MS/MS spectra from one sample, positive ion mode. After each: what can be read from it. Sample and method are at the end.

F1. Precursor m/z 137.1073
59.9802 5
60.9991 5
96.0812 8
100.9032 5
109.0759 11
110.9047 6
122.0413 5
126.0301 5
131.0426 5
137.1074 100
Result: Composition C8H13N2+; not identified further. RT = 3473 s

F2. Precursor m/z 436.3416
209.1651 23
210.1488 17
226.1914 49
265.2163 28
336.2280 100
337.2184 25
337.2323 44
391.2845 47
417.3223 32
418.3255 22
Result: Losses from the precursor: C2H7N to 391.2845. Tentative formulas, best first: C26H46NO4+, score 0.47. RT = 3536 s

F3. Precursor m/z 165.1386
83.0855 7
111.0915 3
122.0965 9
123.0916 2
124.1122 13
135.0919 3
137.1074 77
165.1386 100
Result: Best ion formula, uncertain: C10H17N2+. Confidence 0.54. RT = 3615 s.
Peaks: 83.0855 C6H11+; 122.0965 C8H12N+; 124.1122 C8H14N+; 137.1074 C8H13N2+; 165.1386 C10H17N2+ precursor
Candidates for C10H16N2 [M+H]+, with the chance of each: decanedinitrile, N#CCCCCCCCCC#N: 0.09; C1=C(C2=NCCCC2)CCCN1: 0.08; other: 0.83

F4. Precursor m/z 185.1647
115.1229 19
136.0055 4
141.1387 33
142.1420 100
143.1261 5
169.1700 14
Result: Composition C10H21N2O+; not identified further. Some main peaks are unassigned, so the spectrum may be mixed. RT = 3720 s

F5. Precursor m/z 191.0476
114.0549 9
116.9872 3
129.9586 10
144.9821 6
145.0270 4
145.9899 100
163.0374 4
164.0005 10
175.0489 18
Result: Losses from the precursor: C2H7N to 145.9899. Small ions: 114.0549 C5H8NO2+. Tentative formulas, best first: C6H11N2O3S+, score 0.15. RT = 3721 s

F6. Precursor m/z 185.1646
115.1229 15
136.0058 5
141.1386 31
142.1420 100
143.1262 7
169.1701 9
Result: Composition C10H21N2O+; not identified further. Some main peaks are unassigned, so the spectrum may be mixed. RT = 3753 s

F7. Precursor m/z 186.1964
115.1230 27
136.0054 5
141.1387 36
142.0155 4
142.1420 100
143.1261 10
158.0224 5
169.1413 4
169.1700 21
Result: Likely formula C10H23N3 ([M+H]+, ion C10H24N3+). Some main peaks are unassigned, so the spectrum may be mixed. RT = 3793 s

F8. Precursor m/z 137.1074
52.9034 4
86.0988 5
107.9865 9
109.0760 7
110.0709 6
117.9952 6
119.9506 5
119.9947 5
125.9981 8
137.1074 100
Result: Best ion formula, uncertain: C8H13N2+. RT = 3803 s

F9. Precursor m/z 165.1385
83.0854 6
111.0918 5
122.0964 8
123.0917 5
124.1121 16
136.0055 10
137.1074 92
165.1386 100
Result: Best ion formula, uncertain: C10H17N2+. Confidence 0.54. RT = 3876 s.
Peaks: 83.0854 C6H11+; 111.0918 C6H11N2+; 122.0964 C8H12N+; 123.0917 C7H11N2+; 124.1121 C8H14N+; 137.1074 C8H13N2+; 165.1386 C10H17N2+ precursor
Candidates for C10H16N2 [M+H]+, with the chance of each: decanedinitrile, N#CCCCCCCCCC#N: 0.09; C1=C(C2=NCCCC2)CCCN1: 0.08; other: 0.83

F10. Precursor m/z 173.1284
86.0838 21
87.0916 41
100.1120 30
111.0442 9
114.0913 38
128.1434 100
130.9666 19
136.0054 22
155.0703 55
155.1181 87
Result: Likely formula C8H16N2O2 ([M+H]+, ion C8H17N2O2+). Confidence 0.76. RT = 3886 s.
Peaks: 87.0916 C4H11N2+; 100.1120 C6H14N+; 114.0913 C6H12NO+; 155.1181 C8H15N2O+

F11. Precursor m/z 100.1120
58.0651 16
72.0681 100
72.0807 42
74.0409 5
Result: Likely formula C6H13N ([M+H]+, ion C6H14N+). Some main peaks are unassigned, so the spectrum may be mixed. RT = 3908 s

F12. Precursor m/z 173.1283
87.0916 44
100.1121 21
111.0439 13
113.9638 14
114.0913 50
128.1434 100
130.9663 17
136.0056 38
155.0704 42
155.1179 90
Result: Likely formula C8H16N2O2 ([M+H]+, ion C8H17N2O2+). Some main peaks are unassigned, so the spectrum may be mixed. RT = 3919 s

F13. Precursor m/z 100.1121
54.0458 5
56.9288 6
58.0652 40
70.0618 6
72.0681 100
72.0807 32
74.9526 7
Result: Likely formula C6H13N ([M+H]+, ion C6H14N+). Some main peaks are unassigned, so the spectrum may be mixed. RT = 3939 s

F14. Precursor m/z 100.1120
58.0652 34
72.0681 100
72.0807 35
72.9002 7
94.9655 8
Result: Likely formula C6H13N ([M+H]+, ion C6H14N+). Some main peaks are unassigned, so the spectrum may be mixed. RT = 4004 s

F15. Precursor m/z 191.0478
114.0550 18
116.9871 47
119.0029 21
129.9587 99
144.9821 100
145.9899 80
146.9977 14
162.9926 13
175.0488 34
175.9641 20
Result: Likely metal adduct ion. Confidence 0.59. RT = 4095 s

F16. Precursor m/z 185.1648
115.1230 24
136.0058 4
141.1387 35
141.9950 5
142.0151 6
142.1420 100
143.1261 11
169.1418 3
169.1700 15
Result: Composition C10H21N2O+; not identified further. Some main peaks are unassigned, so the spectrum may be mixed. RT = 4251 s

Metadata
Source given for the study: environmental samples
MS platform: LTQ Orbitrap Velos Pro
Setting: West Elk stream
Material: stream water
Time: day 28
Microcosm type: abiotic
Treatment: DBNPA biocide
Health: hydraulic fracturing unimpacted
Data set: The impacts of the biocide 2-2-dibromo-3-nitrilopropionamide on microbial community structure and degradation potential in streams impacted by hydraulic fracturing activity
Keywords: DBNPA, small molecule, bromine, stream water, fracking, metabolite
